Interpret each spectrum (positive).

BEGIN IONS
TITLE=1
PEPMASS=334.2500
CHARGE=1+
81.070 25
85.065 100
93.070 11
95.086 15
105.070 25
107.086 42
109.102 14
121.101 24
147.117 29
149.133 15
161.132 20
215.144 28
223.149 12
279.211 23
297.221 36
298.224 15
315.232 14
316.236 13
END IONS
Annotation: Small ions: 149.133 C11H17+, 147.117 C11H15+, 121.101 C9H13+, 109.102 C8H13+, 107.086 C8H11+, 105.070 C8H9+, 95.086 C7H11+, 93.070 C7H9+, 85.065 C5H9O+, 81.070 C6H9+. Ranked ion formulas (unconfirmed): C17H37NO3P+, score 0.13. Retention 4.9 min.

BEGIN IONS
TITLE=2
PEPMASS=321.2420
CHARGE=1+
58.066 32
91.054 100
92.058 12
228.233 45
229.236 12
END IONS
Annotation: C20H33O3+; most likely C20H32O3 as [M+H]+. No structure assigned. Retention 4.4 min.

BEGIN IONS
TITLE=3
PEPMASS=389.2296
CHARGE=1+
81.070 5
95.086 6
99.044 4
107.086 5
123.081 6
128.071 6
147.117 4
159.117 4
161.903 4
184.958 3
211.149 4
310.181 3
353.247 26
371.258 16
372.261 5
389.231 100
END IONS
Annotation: Tentative composition C21H34NaO5+. This scan alone may not settle the call. Retention 3.6 min.

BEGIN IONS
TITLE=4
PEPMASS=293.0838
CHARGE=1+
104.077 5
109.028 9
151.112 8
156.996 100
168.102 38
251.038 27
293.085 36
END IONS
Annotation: Mass differences fit C3H6 to 251.038. Small ions: 151.112 C10H15O+, 109.028 C6H5O2+. Retention 5.0 min.

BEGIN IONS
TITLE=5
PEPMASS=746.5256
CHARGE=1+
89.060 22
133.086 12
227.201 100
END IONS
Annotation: [M+NH4]+ of C36H72O14; probably CCCCCCCCCCCC(=O)OCCOCCOCCOCCOCCOCCOCCOCCOCCOCCOCCOCCO or a near isomer. Class: Fatty Acyls. Retention 6.7 min.
Peak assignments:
  89.060 = C4H9O2+
  133.086 = C6H13O3+
  227.201 = C14H27O2+
Structure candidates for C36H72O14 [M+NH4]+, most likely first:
  CCCCCCCCCCCC(=O)OCCOCCOCCOCCOCCOCCOCCOCCOCCOCCOCCOCCO: 70%
  none of these: 30%

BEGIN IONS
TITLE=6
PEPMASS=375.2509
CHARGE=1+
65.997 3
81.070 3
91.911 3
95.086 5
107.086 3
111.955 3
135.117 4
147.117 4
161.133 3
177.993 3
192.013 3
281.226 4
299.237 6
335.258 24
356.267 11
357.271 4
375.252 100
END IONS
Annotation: Tentative composition C21H36NaO4+. This scan alone may not settle the call. Retention 4.9 min.
Peak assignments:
  81.070 = C6H9+
  95.086 = C7H11+
  107.086 = C8H11+
  135.117 = C10H15+
  147.117 = C11H15+
  161.133 = C12H17+
  281.226 = C21H29+ (H7NaO4 lost)
  299.237 = C21H31O+ (H5NaO3 lost)
  335.258 = C21H35O3+ (HNaO lost)
  375.252 = C21H36NaO4+ (precursor)

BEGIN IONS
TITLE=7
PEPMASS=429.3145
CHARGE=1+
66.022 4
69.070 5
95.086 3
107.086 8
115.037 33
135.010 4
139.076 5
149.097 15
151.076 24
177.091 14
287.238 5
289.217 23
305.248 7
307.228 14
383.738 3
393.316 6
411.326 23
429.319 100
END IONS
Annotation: Small ions: 149.097 C10H13O+, 139.076 C8H11O2+, 107.086 C8H11+, 95.086 C7H11+, 69.070 C5H9+. Retention 6.8 min.

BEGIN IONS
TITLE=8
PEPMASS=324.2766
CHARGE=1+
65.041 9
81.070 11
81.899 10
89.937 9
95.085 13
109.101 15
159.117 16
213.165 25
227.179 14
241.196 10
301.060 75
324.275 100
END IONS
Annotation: Tentative composition C24H35+. What was isolated is the M+1 isotope of that ion. Retention 6.8 min.

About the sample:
Source: Rattus norvegicus
Acquired on: Q Exactive
Preparation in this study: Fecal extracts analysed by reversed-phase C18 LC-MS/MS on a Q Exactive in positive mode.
Treatment: control diet
Material: feces
Setting: chronic disruption of rhythms
Study: ONR Primary - Rat - fecal
